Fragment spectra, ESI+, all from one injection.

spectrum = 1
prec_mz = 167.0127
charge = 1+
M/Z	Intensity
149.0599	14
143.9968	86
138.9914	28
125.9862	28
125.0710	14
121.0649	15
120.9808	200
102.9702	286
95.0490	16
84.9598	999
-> Reads as inorganic or metal-containing ion. RT = 148 s

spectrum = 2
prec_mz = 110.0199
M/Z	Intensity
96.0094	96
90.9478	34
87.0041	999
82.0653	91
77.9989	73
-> Probably not a sample metabolite as such: magnesium adduct ion, MgC2H4N3O+. This scan alone may not settle the call. RT = 171 s

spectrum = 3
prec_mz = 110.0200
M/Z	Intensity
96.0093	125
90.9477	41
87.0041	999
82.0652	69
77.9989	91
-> Probably not a sample metabolite as such: magnesium adduct ion, MgC2H4N3O+. This scan alone may not settle the call. RT = 143 s

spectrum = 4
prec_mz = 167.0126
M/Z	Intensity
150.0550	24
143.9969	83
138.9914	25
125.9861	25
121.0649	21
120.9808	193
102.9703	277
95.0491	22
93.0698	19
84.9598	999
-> Reads as inorganic or metal-containing ion. RT = 167 s

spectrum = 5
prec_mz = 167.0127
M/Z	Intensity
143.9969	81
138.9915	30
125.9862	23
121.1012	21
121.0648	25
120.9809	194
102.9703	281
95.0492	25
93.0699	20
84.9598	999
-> Reads as inorganic or metal-containing ion. RT = 182 s

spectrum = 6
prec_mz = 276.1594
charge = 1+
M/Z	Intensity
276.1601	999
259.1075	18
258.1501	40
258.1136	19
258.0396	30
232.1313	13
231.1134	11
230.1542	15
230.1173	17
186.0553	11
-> Tentative composition C16H22NO3+. RT = 177 s.
Fragment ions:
230.1173: C14H16NO2+
230.1542: C15H20NO+
276.1601: precursor
Candidates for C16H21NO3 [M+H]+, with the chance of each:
Annotine, CC12CC34C5CCCN3CC=CC4(O)C1CC5OC2=O (9%)
Annotinine, CC1CC23C4CCCN2CC2OC2C13C1CC4OC1=O (4%)
O=C1CC2=C(CCCN3CCC4=CCC(O)CC423)CO1 (4%)
other (83%)

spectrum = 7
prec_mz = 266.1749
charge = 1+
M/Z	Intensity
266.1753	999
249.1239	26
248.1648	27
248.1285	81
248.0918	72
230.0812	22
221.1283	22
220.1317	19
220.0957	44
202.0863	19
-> Ion formula C15H24NO3+; adduct and structure open. RT = 156 s

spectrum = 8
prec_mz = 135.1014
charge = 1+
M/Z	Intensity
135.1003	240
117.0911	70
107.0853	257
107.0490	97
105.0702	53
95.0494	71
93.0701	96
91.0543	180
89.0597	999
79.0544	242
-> [M+H]+ of C6H14O3; best candidate, uncertain: 2-(2-Ethoxyethoxy)ethanol, CCOCCOCCO. Likely class: Organooxygen compounds. RT = 135 s.
Fragment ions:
89.0597: C4H9O2+
117.0911: C6H13O2+
135.1003: precursor
Candidates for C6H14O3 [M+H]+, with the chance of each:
2-(2-Ethoxyethoxy)ethanol, CCOCCOCCO (59%)
other (41%)

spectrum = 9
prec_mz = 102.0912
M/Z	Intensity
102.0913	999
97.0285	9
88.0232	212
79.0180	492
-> Tentative composition C5H12NO+. RT = 166 s

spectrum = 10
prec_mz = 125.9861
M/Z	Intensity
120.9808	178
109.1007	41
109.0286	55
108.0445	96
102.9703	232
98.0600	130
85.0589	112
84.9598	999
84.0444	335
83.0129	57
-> Probably not a sample metabolite as such: calcium adduct ion, CaC3H4NO2+. RT = 157 s

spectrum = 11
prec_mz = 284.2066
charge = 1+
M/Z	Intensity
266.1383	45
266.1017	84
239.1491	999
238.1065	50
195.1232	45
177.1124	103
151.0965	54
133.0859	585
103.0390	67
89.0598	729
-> [M+NH4]+ of C12H26O6; best candidate, uncertain: 3,6,9,12,15-Pentaoxaheptadecan-1-ol, CCOCCOCCOCCOCCOCCO. Likely class: Organooxygen compounds. RT = 145 s.
Fragment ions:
89.0598: C4H9O2+
103.0390: C4H7O3+
133.0859: C6H13O3+
151.0965: C6H15O4+
195.1232: C8H19O5+
239.1491: C10H23O6+
Candidates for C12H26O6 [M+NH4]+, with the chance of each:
3,6,9,12,15-Pentaoxaheptadecan-1-ol, CCOCCOCCOCCOCCOCCO (53%)
other (47%)

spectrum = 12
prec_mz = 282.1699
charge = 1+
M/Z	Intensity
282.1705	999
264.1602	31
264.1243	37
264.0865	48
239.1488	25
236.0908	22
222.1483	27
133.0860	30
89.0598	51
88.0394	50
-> Ion C15H24NO4+, likely [M+H]+ of C15H23NO4; structure open. RT = 163 s.
Fragment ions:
88.0394: C3H6NO2+
222.1483: C13H20NO2+
264.1602: C15H22NO3+
282.1705: precursor

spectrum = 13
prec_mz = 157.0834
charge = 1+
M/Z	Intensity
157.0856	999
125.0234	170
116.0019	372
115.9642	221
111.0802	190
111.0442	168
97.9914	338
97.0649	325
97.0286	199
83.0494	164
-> Small ions: 111.0442 C6H7O2+, 97.0286 C5H5O2+, 83.0494 C5H7O+. RT = 138 s

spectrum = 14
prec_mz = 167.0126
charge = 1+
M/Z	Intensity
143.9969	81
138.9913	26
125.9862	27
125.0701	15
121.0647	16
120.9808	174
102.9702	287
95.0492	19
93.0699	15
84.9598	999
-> Reads as inorganic or metal-containing ion. RT = 154 s

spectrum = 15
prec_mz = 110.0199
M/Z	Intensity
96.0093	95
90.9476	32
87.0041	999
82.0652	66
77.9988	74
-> Probably not a sample metabolite as such: magnesium adduct ion, MgC2H4N3O+. This scan alone may not settle the call. RT = 135 s

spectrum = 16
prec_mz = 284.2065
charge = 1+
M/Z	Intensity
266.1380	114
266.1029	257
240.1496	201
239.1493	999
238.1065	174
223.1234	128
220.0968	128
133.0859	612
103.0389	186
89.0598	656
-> Ion C12H30NO6+, likely [M+NH4]+ of C12H26O6; structure open. RT = 151 s.
Fragment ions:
89.0598: C4H9O2+
103.0389: C4H7O3+
133.0859: C6H13O3+
239.1493: C10H23O6+
Candidates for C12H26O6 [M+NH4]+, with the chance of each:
3,6,9,12,15-Pentaoxaheptadecan-1-ol, CCOCCOCCOCCOCCOCCO (41%)
other (59%)

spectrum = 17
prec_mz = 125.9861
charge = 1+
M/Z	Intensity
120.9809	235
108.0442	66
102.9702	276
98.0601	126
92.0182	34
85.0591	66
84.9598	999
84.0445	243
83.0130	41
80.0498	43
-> Probably not a sample metabolite as such: calcium adduct ion, CaC3H4NO2+. RT = 138 s

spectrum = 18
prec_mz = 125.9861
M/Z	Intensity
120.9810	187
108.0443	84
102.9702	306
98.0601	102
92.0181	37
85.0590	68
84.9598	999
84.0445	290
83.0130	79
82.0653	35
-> Probably not a sample metabolite as such: calcium adduct ion, CaC3H4NO2+. RT = 151 s

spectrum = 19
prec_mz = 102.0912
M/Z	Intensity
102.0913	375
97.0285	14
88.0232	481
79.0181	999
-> Tentative composition C5H12NO+. Much of the strong signal is not assigned to this ion. RT = 172 s

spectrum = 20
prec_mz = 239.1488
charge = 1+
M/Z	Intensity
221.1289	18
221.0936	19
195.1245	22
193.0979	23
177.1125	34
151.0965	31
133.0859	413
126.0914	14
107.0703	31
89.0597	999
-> [M+H]+ of C10H22O6, probably pentaethylene glycol, OCCOCCOCCOCCOCCO. Likely class: Organooxygen compounds. RT = 136 s.
Fragment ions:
89.0597: C4H9O2+ (*CCOCCO)
133.0859: C6H13O3+ (*CCOCCOCCO)
Candidates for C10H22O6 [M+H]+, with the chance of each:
pentaethylene glycol, OCCOCCOCCOCCOCCO (90%)
other (10%)

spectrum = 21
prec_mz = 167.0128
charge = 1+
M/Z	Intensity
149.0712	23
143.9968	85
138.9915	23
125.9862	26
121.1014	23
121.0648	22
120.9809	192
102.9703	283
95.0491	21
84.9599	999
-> Reads as inorganic or metal-containing ion. RT = 176 s

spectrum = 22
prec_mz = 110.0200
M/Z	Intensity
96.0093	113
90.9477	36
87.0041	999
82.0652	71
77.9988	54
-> Probably not a sample metabolite as such: magnesium adduct ion, MgC2H4N3O+. This scan alone may not settle the call. RT = 155 s

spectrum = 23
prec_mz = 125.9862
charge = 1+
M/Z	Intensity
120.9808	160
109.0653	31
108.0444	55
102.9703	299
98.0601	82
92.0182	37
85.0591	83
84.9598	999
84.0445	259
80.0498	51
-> Probably not a sample metabolite as such: calcium adduct ion, CaC3H4NO2+. RT = 144 s

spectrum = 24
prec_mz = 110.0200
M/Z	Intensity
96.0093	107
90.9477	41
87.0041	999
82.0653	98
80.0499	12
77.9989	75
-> Probably not a sample metabolite as such: magnesium adduct ion, MgC2H4N3O+. This scan alone may not settle the call. RT = 163 s

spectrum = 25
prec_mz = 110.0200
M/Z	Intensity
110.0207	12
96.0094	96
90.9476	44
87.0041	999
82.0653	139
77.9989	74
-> Probably not a sample metabolite as such: magnesium adduct ion, MgC2H4N3O+. This scan alone may not settle the call. RT = 185 s

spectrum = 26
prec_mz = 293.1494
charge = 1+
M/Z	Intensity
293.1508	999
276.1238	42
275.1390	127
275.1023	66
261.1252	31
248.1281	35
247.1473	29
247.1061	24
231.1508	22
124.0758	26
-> Ion C15H21N2O4+, likely [M+H]+ of C15H20N2O4; structure open. RT = 189 s.
Fragment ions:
124.0758: C7H10NO+
248.1281: C14H18NO3+
275.1390: C15H19N2O3+
276.1238: C15H18NO4+
293.1508: precursor
Candidates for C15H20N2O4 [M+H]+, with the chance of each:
Epiderstatin, CC1CC(C)C(O)=NC1=CC(=O)CC1CC(=O)N=C(O)C1 (9%)
Bripiodionen, CC(C)C1OC(=C2C(=O)C(CC(N)=O)N=C2O)C=CC1C (8%)
other (83%)

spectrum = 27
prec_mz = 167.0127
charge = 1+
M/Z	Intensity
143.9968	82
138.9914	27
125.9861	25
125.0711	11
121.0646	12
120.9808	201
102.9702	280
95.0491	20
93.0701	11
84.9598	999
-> Reads as inorganic or metal-containing ion. RT = 141 s

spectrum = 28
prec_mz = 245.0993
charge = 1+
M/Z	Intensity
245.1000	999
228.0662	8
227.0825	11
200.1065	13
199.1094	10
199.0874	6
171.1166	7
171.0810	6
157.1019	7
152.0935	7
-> Ion formula C9H18NaO6+; adduct and structure open. This ion alone may not settle the call. RT = 171 s

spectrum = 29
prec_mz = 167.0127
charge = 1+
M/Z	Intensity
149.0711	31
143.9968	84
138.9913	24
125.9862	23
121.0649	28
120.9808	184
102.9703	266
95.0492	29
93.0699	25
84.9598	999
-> Reads as inorganic or metal-containing ion. RT = 187 s

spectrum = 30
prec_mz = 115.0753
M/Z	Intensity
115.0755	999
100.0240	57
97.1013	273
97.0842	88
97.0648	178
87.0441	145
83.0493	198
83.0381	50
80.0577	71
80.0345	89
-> Ion C6H11O2+, likely [M+H]+ of C6H10O2; structure open. RT = 177 s

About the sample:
MS platform: Q Exactive
Run type: pooled QC
Method: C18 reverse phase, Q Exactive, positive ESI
Study: Lab ETNP 2017 and 2018
